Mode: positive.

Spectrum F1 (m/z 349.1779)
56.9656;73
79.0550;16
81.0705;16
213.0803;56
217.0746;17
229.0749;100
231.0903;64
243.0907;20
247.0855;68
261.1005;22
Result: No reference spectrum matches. No formula scored well. By mass alone: 81.0705 C6H9+. Collision energy 27.5.

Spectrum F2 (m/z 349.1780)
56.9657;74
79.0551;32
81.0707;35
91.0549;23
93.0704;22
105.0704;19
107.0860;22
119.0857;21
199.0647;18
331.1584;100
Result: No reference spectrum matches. No formula scored well. By mass alone: 119.0857 C9H11+, 107.0860 C8H11+, 105.0704 C8H9+, 93.0704 C7H9+, 91.0549 C7H7+. Possible markers: 91.0549 (benzyl or tropylium). Collision energy 27.5.

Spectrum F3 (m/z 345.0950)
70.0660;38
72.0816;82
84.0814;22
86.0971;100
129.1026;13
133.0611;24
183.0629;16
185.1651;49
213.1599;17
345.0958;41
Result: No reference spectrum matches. No formula scored well. By mass alone: 129.1026 C6H13N2O+, 86.0971 C5H12N+, 84.0814 C5H10N+. Possible markers: 86.0971 (leucine or isoleucine immonium), 84.0814 (lysine or pipecolate immonium). Collision energy 27.5.

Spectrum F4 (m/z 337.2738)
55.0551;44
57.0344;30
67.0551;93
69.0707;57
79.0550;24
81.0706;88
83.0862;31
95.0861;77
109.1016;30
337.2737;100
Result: Likely the lipid MG 18:2 (C21H38O4, [M+H-H2O]+). Collision energy 27.5.
Peaks: 55.0551 = C4H7+; 57.0344 = C3H5O+; 67.0551 = C5H7+; 69.0707 = C5H9+; 79.0550 = C6H7+; 81.0706 = C6H9+; 83.0862 = C6H11+; 95.0861 = C7H11+; 109.1016 = C8H13+; 337.2737 = precursor

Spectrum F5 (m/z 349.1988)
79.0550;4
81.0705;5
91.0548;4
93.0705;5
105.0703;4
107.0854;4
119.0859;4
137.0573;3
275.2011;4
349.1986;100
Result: Likely formula C18H30O5 ([M+Na]+, ion C18H30NaO5+). Collision energy 27.5.
Peaks: 79.0550 = C6H7+; 81.0705 = C6H9+; 91.0548 = C7H7+; 93.0705 = C7H9+; 105.0703 = C8H9+; 107.0854 = C8H11+; 119.0859 = C9H11+; 137.0573 = C6H10NaO2+; 275.2011 = C18H27O2+ loss of H3NaO3; 349.1986 = precursor

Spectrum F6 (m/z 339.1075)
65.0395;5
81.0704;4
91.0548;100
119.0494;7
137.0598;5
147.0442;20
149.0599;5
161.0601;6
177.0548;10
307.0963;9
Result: [M+H]+ of C16H18O8; probably O=C(C=Cc1ccc(O)cc1)OC1CC(O)(C(=O)O)CC(O)C1O or a near isomer. Collision energy 27.5.
Peaks: 65.0395 = C5H5+; 81.0704 = C6H9+; 91.0548 = C7H7+; 119.0494 = C8H7O+; 137.0598 = C8H9O2+; 147.0442 = C9H7O2+ loss of C7H12O6; 149.0599 = C9H9O2+ loss of C7H10O6; 161.0601 = C10H9O2+ loss of C6H10O6; 177.0548 = C10H9O3+ loss of C6H10O5
Candidates for C16H18O8 [M+H]+, with the chance of each: O=C(C=Cc1ccc(O)cc1)OC1CC(O)(C(=O)O)CC(O)C1O 0.46; O=C(C=Cc1ccc(O)cc1)OC(=O)C1(O)CC(O)C(O)C(O)C1 0.06; 4-P-Coumaroylquinic acid, O=C(C=Cc1ccc(O)cc1)OC1C(O)CC(O)(C(=O)O)CC1O 0.05; O=C(C=Cc1ccc(O)c(O)c1)C1CC(O)(C(=O)O)CC(O)C1O 0.03; O=C(O)C1(O)CC(O)C(O)C(O)(C(=O)C=Cc2ccc(O)cc2)C1 0.03; other 0.37

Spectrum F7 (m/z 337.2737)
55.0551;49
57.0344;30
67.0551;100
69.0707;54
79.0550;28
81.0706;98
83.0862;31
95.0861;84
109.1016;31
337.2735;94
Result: Likely the lipid MG 18:2 (C21H38O4, [M+H-H2O]+). Collision energy 27.5.
Peaks: 55.0551 = C4H7+; 57.0344 = C3H5O+; 67.0551 = C5H7+; 69.0707 = C5H9+; 79.0550 = C6H7+; 81.0706 = C6H9+; 83.0862 = C6H11+; 95.0861 = C7H11+; 109.1016 = C8H13+; 337.2735 = precursor

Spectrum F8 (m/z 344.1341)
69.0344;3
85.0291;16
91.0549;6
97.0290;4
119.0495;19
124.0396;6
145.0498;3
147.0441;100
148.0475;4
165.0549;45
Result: [M+NH4]+ of C15H18O8; a weak lead is Coumaroyl Hexoside, O=C(C=Cc1ccc(O)cc1)OC1OC(CO)C(O)C(O)C1O or something close to it. Likely class: Cinnamic acids and derivatives. Collision energy 27.5.
Peaks: 85.0291 = C4H5O2+; 91.0549 = C7H7+; 97.0290 = C5H5O2+; 119.0495 = C8H7O+; 147.0441 = C9H7O2+ loss of C6H15NO6; 165.0549 = C9H9O3+ loss of C6H13NO5
Candidates for C15H18O8 [M+NH4]+, with the chance of each: Coumaroyl Hexoside, O=C(C=Cc1ccc(O)cc1)OC1OC(CO)C(O)C(O)C1O 0.55; O=C(C=Cc1ccccc1O)OC1OC(CO)C(O)C(O)C1O 0.05; O=C(C=Cc1ccc(O)cc1)OCC1OC(O)C(O)C(O)C1O 0.04; O=C(O)C=Cc1ccc(OC2OC(CO)C(O)C(O)C2O)cc1 0.04; other 0.32

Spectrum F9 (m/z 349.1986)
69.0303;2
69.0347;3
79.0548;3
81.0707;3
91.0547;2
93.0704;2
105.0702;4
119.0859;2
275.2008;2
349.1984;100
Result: Likely formula C18H30O5 ([M+Na]+, ion C18H30NaO5+). Collision energy 27.5.
Peaks: 69.0303 = C2H6NaO+; 69.0347 = C4H5O+; 79.0548 = C6H7+; 81.0707 = C6H9+; 91.0547 = C7H7+; 93.0704 = C7H9+; 105.0702 = C8H9+; 119.0859 = C9H11+; 275.2008 = C18H27O2+ loss of H3NaO3; 349.1984 = precursor

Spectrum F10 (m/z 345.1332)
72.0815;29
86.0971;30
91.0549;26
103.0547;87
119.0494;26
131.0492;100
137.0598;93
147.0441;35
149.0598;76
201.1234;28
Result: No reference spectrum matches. No formula scored well. By mass alone: 103.0547 C8H7+, 91.0549 C7H7+, 86.0971 C5H12N+. Possible markers: 91.0549 (benzyl or tropylium), 86.0971 (leucine or isoleucine immonium). Collision energy 27.5.

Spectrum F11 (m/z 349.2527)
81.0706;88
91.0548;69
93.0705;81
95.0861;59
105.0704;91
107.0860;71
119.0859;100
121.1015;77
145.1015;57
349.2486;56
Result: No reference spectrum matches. No formula scored well. By mass alone: 145.1015 C11H13+, 121.1015 C9H13+, 119.0859 C9H11+, 107.0860 C8H11+, 105.0704 C8H9+, 95.0861 C7H11+, 93.0705 C7H9+, 91.0548 C7H7+. Possible markers: 91.0548 (benzyl or tropylium). Collision energy 27.5.

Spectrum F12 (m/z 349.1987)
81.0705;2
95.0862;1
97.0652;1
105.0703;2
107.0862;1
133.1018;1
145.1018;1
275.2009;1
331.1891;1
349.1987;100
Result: Ion formula probably C18H30NaO5+. Collision energy 27.5.
Peaks: 81.0705 = C6H9+; 95.0862 = C7H11+; 97.0652 = C6H9O+; 105.0703 = C8H9+; 107.0862 = C8H11+; 133.1018 = C10H13+; 145.1018 = C11H13+; 275.2009 = C18H27O2+ loss of H3NaO3; 331.1891 = C18H28NaO4+ loss of H2O; 349.1987 = precursor

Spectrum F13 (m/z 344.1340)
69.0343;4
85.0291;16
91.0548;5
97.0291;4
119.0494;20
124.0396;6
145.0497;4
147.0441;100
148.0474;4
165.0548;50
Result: [M+NH4]+ of C15H18O8; a weak lead is Coumaroyl Hexoside, O=C(C=Cc1ccc(O)cc1)OC1OC(CO)C(O)C(O)C1O or something close to it. Likely class: Cinnamic acids and derivatives. Collision energy 27.5.
Peaks: 85.0291 = C4H5O2+; 91.0548 = C7H7+; 97.0291 = C5H5O2+; 119.0494 = C8H7O+; 147.0441 = C9H7O2+ loss of C6H15NO6; 165.0548 = C9H9O3+ loss of C6H13NO5
Candidates for C15H18O8 [M+NH4]+, with the chance of each: Coumaroyl Hexoside, O=C(C=Cc1ccc(O)cc1)OC1OC(CO)C(O)C(O)C1O 0.55; O=C(C=Cc1ccccc1O)OC1OC(CO)C(O)C(O)C1O 0.05; O=C(C=Cc1ccc(O)cc1)OCC1OC(O)C(O)C(O)C1O 0.04; O=C(O)C=Cc1ccc(OC2OC(CO)C(O)C(O)C2O)cc1 0.04; other 0.32

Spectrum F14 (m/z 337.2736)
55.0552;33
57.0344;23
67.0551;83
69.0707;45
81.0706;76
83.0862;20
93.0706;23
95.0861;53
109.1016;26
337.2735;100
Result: Likely the lipid MG 18:2 (C21H38O4, [M+H-H2O]+). Collision energy 27.5.
Peaks: 55.0552 = C4H7+; 57.0344 = C3H5O+; 67.0551 = C5H7+; 69.0707 = C5H9+; 81.0706 = C6H9+; 83.0862 = C6H11+; 93.0706 = C7H9+; 95.0861 = C7H11+; 109.1016 = C8H13+; 337.2735 = precursor

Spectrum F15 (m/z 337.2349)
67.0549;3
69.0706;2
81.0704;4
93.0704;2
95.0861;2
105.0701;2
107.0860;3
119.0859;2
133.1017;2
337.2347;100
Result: Ion formula probably C18H34NaO4+. The call may need more than this one scan. Collision energy 27.5.
Peaks: 67.0549 = C5H7+; 69.0706 = C5H9+; 81.0704 = C6H9+; 93.0704 = C7H9+; 95.0861 = C7H11+; 105.0701 = C8H9+; 107.0860 = C8H11+; 119.0859 = C9H11+; 133.1017 = C10H13+; 337.2347 = precursor

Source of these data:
Source given for the study: Platycodon grandiflorus
MS platform: Q Exactive
Data set: Reference metabolome of Platycodon grandiflorus, several tissues, redundant spectra removed
